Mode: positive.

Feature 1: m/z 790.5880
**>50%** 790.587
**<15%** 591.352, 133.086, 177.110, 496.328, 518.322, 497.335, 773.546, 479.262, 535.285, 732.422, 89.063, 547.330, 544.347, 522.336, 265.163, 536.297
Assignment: Ion formula probably C39H84NO14+. The call may need more than this one scan. RT 1.7 min.

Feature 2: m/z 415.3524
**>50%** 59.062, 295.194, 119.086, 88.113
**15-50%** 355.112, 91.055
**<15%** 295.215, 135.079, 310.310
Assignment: Fragments with one fitting formula: 119.086 C9H11+, 91.055 C7H7+, 88.113 C5H14N+. Possible markers: 91.055 (benzyl or tropylium). RT 2.9 min.

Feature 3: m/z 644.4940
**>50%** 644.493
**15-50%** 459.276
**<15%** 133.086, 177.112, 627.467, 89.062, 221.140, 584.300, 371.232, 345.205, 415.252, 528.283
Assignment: Ion formula probably C32H70NO11+. The call may need more than this one scan. RT 1.5 min.

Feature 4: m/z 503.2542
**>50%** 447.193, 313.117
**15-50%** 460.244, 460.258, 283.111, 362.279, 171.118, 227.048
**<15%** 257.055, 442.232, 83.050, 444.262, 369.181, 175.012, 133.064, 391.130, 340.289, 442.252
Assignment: Precursor loses C4H8 to 447.193. Fragments with one fitting formula: 83.050 C5H7O+. RT 2.0 min.

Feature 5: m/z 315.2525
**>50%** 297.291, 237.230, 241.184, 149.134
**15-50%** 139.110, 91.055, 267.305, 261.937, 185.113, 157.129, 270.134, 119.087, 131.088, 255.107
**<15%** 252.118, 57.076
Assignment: Ion formula probably C18H35O4+. RT 2.4 min.

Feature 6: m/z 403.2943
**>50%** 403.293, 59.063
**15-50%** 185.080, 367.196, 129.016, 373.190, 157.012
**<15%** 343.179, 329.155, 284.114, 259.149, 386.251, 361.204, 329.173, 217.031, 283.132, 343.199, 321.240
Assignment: Ion formula C24H39N2O3+; adduct and structure open. This ion alone may not settle the call. Much of the strong signal is not assigned to this ion. RT 1.5 min.

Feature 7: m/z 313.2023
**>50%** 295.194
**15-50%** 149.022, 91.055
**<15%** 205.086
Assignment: Candidate ion formulas, none certain: C18H25N4O+ 0.70. If right, neutral C18H24N4O, [M+H]+. Under C18H25N4O+: assigned ions: 295.194 C18H23N4+, 91.055 C7H7+. RT 2.2 min.

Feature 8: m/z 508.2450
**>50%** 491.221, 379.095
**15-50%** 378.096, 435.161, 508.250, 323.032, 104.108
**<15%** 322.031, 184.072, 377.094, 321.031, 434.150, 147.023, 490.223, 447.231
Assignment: Precursor loses NH3 to 491.221. Fragments with one fitting formula: 104.108 C5H14NO+. Possible markers: 104.108 (choline). Candidate ion formulas, none certain: C28H34N3O6+ 0.15. RT 2.1 min.

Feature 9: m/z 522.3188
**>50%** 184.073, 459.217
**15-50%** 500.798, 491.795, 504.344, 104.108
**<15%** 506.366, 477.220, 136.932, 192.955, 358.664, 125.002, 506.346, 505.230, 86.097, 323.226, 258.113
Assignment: Tentatively the lipid PC 17:1 (C25H49NO8P, [M]+). RT 2.4 min.

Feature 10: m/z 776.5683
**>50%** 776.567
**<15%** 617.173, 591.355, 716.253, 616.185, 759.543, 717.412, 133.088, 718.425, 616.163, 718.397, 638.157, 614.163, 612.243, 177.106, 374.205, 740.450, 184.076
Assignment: Precursor loses NH3 to 759.543. RT 1.5 min.

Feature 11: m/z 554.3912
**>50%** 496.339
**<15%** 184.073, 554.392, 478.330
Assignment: Unknown. RT 1.8 min.

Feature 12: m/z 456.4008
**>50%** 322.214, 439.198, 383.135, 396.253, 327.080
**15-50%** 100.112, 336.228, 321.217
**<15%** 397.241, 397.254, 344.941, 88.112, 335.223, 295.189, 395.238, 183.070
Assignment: Fragments with one fitting formula: 100.112 C6H14N+, 88.112 C5H14N+. RT 2.8 min.

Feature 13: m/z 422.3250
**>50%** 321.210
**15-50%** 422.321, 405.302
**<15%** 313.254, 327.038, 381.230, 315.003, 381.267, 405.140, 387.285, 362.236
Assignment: Unknown. RT 2.3 min.

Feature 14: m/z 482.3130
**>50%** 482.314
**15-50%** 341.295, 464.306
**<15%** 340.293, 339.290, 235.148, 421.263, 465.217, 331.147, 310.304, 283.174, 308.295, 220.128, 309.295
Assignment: Precursor loses H2O to 464.306, C2H8NO4P to 341.295. RT 1.9 min.

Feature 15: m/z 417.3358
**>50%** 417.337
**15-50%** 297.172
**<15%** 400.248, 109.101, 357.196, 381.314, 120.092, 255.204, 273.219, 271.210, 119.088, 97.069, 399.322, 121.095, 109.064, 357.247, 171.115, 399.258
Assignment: Ion formula probably C27H45O3+. RT 1.6 min.

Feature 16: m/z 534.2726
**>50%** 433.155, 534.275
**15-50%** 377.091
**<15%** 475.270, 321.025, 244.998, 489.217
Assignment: Candidate ion formulas, none certain: C29H41KN3O4+ 0.71. If right, neutral C29H41N3O4, [M+K]+. Under C29H41KN3O4+: main product ions: 489.217 C27H34KN2O4+, 475.270 C28H40KN2O2+, 433.155 C23H26KN2O4+, 377.091 C19H18KN2O4+, 321.025 C15H10KN2O4+. RT 2.1 min.

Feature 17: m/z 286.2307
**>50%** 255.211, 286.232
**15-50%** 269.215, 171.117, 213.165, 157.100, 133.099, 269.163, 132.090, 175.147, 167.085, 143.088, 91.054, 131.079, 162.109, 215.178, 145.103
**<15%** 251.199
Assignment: Not annotated. RT 2.9 min.

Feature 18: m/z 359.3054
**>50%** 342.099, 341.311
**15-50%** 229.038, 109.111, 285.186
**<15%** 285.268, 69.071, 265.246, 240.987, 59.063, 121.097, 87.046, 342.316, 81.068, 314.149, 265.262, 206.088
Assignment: Ion formula probably C21H41O4+. The selected precursor is its M+2 isotope peak. RT 2.8 min.

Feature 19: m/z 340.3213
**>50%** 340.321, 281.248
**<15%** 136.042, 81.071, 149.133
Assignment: Precursor loses C3H9N to 281.248. Candidate ion formulas, none certain: C21H42NO2+ 0.28. RT 1.9 min.

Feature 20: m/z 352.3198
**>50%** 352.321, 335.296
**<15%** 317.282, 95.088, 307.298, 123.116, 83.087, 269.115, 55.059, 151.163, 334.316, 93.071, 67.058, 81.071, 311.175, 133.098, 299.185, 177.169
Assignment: Ion formula probably C22H42NO2+. The call may need more than this one scan. Confidence 0.54. RT 2.1 min.
Peak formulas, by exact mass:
352.321 precursor
335.296 C22H39O2+ (NH3 lost)
307.298 C21H39O+ (CH3NO lost)
93.071 C7H9+
81.071 C6H9+

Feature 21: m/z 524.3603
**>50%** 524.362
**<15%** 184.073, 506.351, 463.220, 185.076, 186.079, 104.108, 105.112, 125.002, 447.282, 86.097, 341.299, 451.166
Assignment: Precursor loses H2O to 506.351. Fragments with one fitting formula: 104.108 C5H14NO+. Possible markers: 104.108 (choline). RT 1.9 min.

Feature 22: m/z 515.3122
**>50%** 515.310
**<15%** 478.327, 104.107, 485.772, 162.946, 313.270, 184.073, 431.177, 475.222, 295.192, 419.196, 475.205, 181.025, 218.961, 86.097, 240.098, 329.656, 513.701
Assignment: Fragments with one fitting formula: 104.107 C5H14NO+, 86.097 C5H12N+. Possible markers: 104.107 (choline). RT 1.6 min.

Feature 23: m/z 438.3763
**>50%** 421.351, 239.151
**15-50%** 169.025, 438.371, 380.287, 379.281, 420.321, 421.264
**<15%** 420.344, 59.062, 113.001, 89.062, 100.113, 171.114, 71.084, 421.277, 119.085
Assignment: Precursor loses NH3 to 421.351. Fragments with one fitting formula: 100.113 C6H14N+. RT 2.9 min.

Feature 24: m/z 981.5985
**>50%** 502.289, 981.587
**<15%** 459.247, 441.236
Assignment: Ion formula probably C46H92N2NaO14P2+. Class: Glycerophospholipids. Confidence 0.73. RT 1.9 min.

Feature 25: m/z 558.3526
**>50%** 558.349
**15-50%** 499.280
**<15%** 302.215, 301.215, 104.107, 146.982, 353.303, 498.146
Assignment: Likely the lipid LPC 19:1 (C27H54NO7P, [M+Na]+). Confidence 0.70. RT 2.2 min.
Peak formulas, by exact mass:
558.349 precursor
499.280 C24H45NaO7P+ (C3H9N lost)
146.982 C2H5NaO4P+
104.107 C5H14NO+

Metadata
Organism: Mus musculus
Study design: Mice fed a 5% ethanol diet for 10 days were injected with adenovirus expressing shRNA against Bmal1 or a control shRNA (Lacz) to test how Bmal1 knockdown affects liver metabolism. Liver tissue from each group was pooled. Pooled plasma, lipid standards and pooled experiment samples served as QC and standards.
Sample metadata: genotype: control (shLacz adenovirus); method: positive mode; material: liver tissue (pooled); treatment: 5% ethanol diet, 10 days
Project: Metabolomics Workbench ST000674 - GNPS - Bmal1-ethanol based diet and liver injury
